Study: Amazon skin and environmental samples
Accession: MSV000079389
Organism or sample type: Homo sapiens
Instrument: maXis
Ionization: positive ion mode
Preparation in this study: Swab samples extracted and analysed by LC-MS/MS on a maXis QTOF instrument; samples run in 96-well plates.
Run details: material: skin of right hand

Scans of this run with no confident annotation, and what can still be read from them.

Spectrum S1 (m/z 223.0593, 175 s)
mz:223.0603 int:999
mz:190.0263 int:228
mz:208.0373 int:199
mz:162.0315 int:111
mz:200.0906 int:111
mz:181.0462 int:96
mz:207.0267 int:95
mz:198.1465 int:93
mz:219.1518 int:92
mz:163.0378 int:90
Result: The ion is C11H11O5+. This scan alone may not settle the call.

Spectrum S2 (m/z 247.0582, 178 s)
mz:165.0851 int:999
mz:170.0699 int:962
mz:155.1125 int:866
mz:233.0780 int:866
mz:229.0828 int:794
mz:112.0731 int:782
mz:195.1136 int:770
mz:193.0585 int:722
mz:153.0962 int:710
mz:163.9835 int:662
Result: The ion is C11H12NaO5+. Another ion of the same compound would help confirm this. Much of the strong signal is not assigned to this ion.

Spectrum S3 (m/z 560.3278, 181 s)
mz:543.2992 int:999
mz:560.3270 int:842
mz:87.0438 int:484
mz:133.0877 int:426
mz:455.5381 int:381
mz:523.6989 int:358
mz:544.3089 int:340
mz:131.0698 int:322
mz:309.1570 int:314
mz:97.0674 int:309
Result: Neutral losses: NH3 to 543.2992. Fragments with one fitting formula: 87.0438 C4H7O2+.
